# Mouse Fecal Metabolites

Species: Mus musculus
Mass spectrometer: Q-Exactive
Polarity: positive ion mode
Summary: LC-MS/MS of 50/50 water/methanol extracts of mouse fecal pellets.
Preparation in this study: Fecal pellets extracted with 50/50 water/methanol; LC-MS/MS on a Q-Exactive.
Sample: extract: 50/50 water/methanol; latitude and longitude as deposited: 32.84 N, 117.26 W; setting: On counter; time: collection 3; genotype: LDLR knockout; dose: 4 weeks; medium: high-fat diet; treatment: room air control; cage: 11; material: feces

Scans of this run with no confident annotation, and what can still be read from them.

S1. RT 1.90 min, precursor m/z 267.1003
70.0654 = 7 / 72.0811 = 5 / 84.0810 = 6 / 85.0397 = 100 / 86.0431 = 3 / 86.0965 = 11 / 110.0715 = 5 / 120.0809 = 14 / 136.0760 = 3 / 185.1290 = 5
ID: Fragments with one fitting formula: 120.0809 C8H10N+, 86.0965 C5H12N+, 85.0397 C3H5N2O+, 84.0810 C5H10N+, 72.0811 C4H10N+, 70.0654 C4H8N+. Tentative formulas, best first: C9H19N2O5S+ (83% of fragment height). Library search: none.

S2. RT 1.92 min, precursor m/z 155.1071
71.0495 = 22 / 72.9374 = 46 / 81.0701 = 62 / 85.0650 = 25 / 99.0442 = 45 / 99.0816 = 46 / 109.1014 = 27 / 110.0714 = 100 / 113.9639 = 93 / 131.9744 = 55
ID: Neutral losses: CH2O2 to 109.1014, C4H8 to 99.0442. Fragments with one fitting formula: 109.1014 C8H13+, 99.0816 C6H11O+, 81.0701 C6H9+. No confident formula. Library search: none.

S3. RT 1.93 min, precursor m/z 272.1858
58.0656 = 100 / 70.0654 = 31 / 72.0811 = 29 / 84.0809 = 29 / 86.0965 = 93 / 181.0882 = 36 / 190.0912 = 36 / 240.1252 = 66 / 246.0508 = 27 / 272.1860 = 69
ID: Ion C14H26NO4+, likely [M+H]+ of C14H25NO4; structure open. A better scan would help confirm this. Estimated probability 0.90.
Peak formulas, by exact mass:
- m/z 272.1860 precursor
- m/z 86.0965 C5H12N+
- m/z 84.0809 C5H10N+
- m/z 72.0811 C4H10N+
- m/z 70.0654 C4H8N+
- m/z 58.0656 C3H8N+
Chance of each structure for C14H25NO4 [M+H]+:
- CC1(C)CC(OC(=O)CCCC(=O)O)CC(C)(C)N1 (0.21)
- COC(=O)CCC(=O)OC1CC(C)(C)NC(C)(C)C1 (0.19)
- not listed (0.60)

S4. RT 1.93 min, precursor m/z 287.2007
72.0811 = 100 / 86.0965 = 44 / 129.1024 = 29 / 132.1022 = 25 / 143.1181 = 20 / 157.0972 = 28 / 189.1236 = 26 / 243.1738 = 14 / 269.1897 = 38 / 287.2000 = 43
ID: Neutral losses: H2O to 269.1897. Fragments with one fitting formula: 86.0965 C5H12N+, 72.0811 C4H10N+. No confident formula. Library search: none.

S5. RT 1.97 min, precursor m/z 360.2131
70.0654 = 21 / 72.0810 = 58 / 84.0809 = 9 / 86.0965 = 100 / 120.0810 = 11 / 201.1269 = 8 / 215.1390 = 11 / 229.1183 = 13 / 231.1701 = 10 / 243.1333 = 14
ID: Tentatively Glu-Val-Ile, CCC(C)C(NC(=O)C(NC(=O)C(N)CCC(=O)O)C(C)C)C(=O)O or a related isomer (C16H29N3O6, [M+H]+). Class: Carboxylic acids and derivatives. Estimated probability 0.51.
Peak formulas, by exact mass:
- m/z 243.1333 C11H19N2O4+
- m/z 231.1701 C11H23N2O3+
- m/z 229.1183 C10H17N2O4+
- m/z 215.1390 C10H19N2O3+
- m/z 201.1269 C14H17O+
- m/z 120.0810 C8H10N+
- m/z 86.0965 C5H12N+
- m/z 84.0809 C5H10N+
- m/z 72.0810 C4H10N+
- m/z 70.0654 C4H8N+

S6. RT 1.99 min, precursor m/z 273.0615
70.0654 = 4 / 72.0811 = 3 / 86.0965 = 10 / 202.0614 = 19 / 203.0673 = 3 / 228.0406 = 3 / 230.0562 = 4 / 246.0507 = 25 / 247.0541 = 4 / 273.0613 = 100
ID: Ion C12H9N4O4+, likely [M+H]+ of C12H8N4O4; structure open. Estimated probability 0.85.
Peak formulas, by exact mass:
- m/z 273.0613 precursor
- m/z 246.0507 C11H8N3O4+
- m/z 230.0562 C11H8N3O3+
- m/z 228.0406 C11H6N3O3+
- m/z 202.0614 C10H8N3O2+
Chance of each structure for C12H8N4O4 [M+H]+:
- 5-methyl-[1,3]benzodioxolo[5,6-g]pteridine-7,9-dione, Cn1c2nc(=O)[nH]c(=O)c-2nc2cc3c(cc21)OCO3 (0.10)
- 7-methyl-2,4-dioxo-1H-benzo[g]pteridine-8-carboxylic acid, Cc1cc2nc3c(=O)[nH]c(=O)[nH]c3nc2cc1C(=O)O (0.08)
- 8-methyl-2,4-dioxo-1H-benzo[g]pteridine-7-carboxylic acid, Cc1cc2nc3[nH]c(=O)[nH]c(=O)c3nc2cc1C(=O)O (0.07)
- not listed (0.75)

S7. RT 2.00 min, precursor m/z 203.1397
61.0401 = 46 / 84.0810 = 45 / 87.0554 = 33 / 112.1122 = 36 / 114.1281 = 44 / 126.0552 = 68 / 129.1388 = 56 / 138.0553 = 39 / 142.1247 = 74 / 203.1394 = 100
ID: Ion C9H19N2O3+, likely [M+H]+ of C9H18N2O3; structure open. Estimated probability 0.78.
Peak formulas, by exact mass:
- m/z 203.1394 precursor
- m/z 129.1388 C7H17N2+
- m/z 126.0552 C6H8NO2+
- m/z 114.1281 C7H16N+
- m/z 112.1122 C7H14N+
- m/z 87.0554 C3H7N2O+
- m/z 84.0810 C5H10N+

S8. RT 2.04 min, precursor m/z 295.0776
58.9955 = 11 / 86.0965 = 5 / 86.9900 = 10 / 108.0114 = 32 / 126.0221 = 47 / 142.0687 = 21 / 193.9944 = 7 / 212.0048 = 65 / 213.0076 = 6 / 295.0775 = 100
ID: Ion C10H19N2O4S2+, likely [M+H]+ of C10H18N2O4S2; structure open. Class: Carboxylic acids and derivatives. Estimated probability 0.81.
Peak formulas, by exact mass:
- m/z 295.0775 precursor
- m/z 212.0048 C5H10NO4S2+
- m/z 193.9944 C5H8NO3S2+
- m/z 142.0687 C7H12NS+
- m/z 126.0221 C2H8NO3S+
- m/z 108.0114 C2H6NO2S+
- m/z 86.9900 C3H3OS+
- m/z 86.0965 C5H12N+
- m/z 58.9955 C2H3S+
Chance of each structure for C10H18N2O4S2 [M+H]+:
- CCC(C)C1=NC(C(=O)NCCS(=O)(=O)O)CS1 (0.48)
- not listed (0.52)
